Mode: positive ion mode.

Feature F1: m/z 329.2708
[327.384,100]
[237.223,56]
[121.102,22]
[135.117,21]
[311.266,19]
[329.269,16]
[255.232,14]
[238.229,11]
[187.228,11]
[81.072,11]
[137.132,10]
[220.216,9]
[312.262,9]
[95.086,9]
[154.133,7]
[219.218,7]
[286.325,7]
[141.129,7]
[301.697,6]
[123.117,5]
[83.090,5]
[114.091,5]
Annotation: Best ion formula, uncertain: C19H37O4+. tR 8.7 min.

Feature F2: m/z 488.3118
[488.313,100] C23H48NNaO6P+ (precursor)
[445.270,59] C21H43NaO6P+
[176.992,15] C3H7NaO5P+
[446.276,10]
[485.325,6]
[447.277,6]
[427.264,4] C21H41NaO5P+
[486.303,4]
[195.007,3]
[120.967,3] C2H2O4P+
[137.093,3] C7H14NaO+
[136.040,3] C7H6NO2+
[273.233,3]
[486.369,2]
[220.035,2]
[129.035,2]
[323.172,2]
[428.259,2]
[140.069,2]
[335.733,2]
[463.802,2]
[477.280,2]
Annotation: Tentatively the lipid LPE O-18:1 (C23H48NO6P, [M+Na]+). tR 8.6 min.

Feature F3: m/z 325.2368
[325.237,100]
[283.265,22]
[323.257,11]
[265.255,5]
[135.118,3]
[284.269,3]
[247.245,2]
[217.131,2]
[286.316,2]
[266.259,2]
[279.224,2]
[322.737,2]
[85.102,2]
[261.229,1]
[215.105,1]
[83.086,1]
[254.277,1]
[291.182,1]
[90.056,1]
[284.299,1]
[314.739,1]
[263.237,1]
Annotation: Best ion formula, uncertain: C17H34NaO4+. This ion alone may not settle the call. tR 8.5 min.

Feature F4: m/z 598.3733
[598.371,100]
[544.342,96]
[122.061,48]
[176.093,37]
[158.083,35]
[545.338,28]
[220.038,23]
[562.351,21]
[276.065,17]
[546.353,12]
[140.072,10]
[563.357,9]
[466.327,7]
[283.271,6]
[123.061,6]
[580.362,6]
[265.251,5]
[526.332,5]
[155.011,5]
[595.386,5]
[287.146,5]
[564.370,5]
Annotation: Formula candidates: C30H52N3O9+ (91% of fragment height); C33H53NNaO7+ (91% of fragment height). Precursor loses 2 H2O to 562.351, 3 H2O to 544.342. tR 8.5 min.

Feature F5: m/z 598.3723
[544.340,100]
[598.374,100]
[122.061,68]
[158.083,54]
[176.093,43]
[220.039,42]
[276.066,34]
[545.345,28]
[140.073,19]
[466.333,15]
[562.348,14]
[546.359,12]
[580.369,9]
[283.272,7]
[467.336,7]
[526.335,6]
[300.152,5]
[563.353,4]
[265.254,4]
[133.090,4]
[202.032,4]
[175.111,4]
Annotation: Formula candidates: C33H53NNaO7+ (95% of fragment height). Precursor loses 2 H2O to 562.348, 3 H2O to 544.340, C5H8O4 to 466.333. Low-mass fragments fit 140.073 C7H10NO2+. tR 8.5 min.

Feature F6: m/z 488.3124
[488.313,100] C23H48NNaO6P+ (precursor)
[445.274,41] C21H43NaO6P+
[176.994,17]
[446.272,9]
[486.317,7]
[427.263,7] C21H41NaO5P+
[428.265,6]
[146.002,5] C4H5NO3P+
[486.371,4]
[447.287,4]
[485.310,4]
[120.967,4]
[445.189,3]
[360.758,3]
[263.200,3]
[275.731,3]
[288.959,3]
[133.109,3]
[429.259,2]
[145.059,2]
[161.153,2] C9H21O2+
[468.368,2]
Annotation: Probably LPE O-18:1, C23H48NO6P, as [M+Na]+. tR 8.7 min.

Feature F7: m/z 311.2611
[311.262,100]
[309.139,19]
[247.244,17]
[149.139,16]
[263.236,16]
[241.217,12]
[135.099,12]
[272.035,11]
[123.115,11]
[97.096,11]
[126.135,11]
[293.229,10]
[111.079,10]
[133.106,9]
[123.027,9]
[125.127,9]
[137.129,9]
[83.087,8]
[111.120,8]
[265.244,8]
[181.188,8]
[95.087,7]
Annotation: Composition C19H35O3+; not identified further. A better scan would help confirm this. tR 8.7 min.

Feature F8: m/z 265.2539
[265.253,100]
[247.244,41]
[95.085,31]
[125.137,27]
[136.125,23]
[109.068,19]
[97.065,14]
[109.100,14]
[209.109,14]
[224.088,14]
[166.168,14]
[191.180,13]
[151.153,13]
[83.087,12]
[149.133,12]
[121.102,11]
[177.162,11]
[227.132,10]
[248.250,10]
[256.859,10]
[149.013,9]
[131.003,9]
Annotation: Composition C18H33O+; not identified further. tR 8.5 min.

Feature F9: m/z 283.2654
[265.256,100] C18H33O+
[247.243,54] C18H31+
[283.263,39] C18H35O2+ (precursor)
[83.085,26] C6H11+
[177.165,25]
[153.127,21] C10H17O+
[135.118,20] C10H15+
[213.186,20] C13H25O2+
[139.113,19] C9H15O+
[181.162,18] C12H21O+
[163.150,18]
[95.086,17] C7H11+
[125.095,17] C8H13O+
[129.092,17] C7H13O2+
[149.134,16] C11H17+
[248.250,16]
[85.099,16]
[191.180,15]
[157.127,14]
[209.192,13] C14H25O+
[97.100,12]
[167.148,12]
Annotation: Likely formula C18H34O2 ([M+H]+, ion C18H35O2+). tR 8.4 min.

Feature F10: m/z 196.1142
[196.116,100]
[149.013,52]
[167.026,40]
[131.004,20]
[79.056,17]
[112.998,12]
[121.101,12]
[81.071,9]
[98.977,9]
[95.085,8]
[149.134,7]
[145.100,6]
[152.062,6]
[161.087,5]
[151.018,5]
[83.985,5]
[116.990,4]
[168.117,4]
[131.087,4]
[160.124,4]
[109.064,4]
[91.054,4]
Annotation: Unknown. tR 8.6 min.

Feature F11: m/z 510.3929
[510.393,100] C26H57NO6P+ (precursor)
[104.107,31] C5H14NO+
[184.076,22]
[508.376,6]
[125.001,6] C2H6O4P+
[348.245,4]
[166.064,3]
[348.749,3]
[360.244,2]
[341.305,2] C21H41O3+
[86.095,2] C5H12N+
[105.113,2]
[360.748,1]
[81.070,1]
[423.299,1]
[89.061,1]
[347.235,1]
[230.141,1]
Annotation: Probably LPC O-18:0, C26H56NO6P, as [M+H]+. tR 8.7 min.

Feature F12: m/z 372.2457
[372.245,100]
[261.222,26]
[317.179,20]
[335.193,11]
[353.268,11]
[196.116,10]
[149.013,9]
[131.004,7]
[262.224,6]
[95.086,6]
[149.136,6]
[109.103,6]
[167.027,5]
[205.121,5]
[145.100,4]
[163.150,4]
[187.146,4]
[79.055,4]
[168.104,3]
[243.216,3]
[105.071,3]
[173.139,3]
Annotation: Low-mass fragments fit 163.150 C12H19+, 109.103 C8H13+. tR 8.6 min.

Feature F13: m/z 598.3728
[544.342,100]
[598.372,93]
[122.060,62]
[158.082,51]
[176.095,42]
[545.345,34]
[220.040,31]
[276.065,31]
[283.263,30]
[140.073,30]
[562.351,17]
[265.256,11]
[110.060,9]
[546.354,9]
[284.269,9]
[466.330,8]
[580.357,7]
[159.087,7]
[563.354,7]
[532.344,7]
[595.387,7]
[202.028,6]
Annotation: Precursor loses 2 H2O to 562.351, 3 H2O to 544.342. tR 8.5 min.

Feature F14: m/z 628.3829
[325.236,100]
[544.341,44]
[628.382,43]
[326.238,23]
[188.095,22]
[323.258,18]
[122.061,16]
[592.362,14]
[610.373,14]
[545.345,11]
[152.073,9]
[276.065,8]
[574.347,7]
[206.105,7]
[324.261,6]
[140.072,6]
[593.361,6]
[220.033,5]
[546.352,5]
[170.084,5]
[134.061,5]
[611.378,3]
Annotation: Formula candidates: C31H54N3O10+ (97% of fragment height). Precursor loses H2O to 610.373, 2 H2O to 592.362. tR 8.5 min.

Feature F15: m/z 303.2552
[211.208,100] C14H27O+
[285.245,53] C17H33O3+
[85.100,25]
[109.102,22] C8H13+
[95.088,18]
[212.215,18]
[286.245,17]
[81.071,12] C6H9+
[282.753,12]
[99.080,10] C6H11O+
[133.104,10]
[209.188,10]
[137.137,9]
[121.104,8]
[131.097,8]
[153.088,8]
[99.119,8] C7H15+
[169.099,8]
[213.168,8]
[85.066,7] C5H9O+
[271.155,7]
[149.010,6]
Annotation: Tentatively the lipid MG 14:0 (C17H34O4, [M+H]+). tR 8.5 min.

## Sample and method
Organism or sample type: Mus musculus
Acquired on: maXis
Preparation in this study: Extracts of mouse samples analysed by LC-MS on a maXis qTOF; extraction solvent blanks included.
Genotype: Cd8a knockout
Model: MUP-uPA
Study: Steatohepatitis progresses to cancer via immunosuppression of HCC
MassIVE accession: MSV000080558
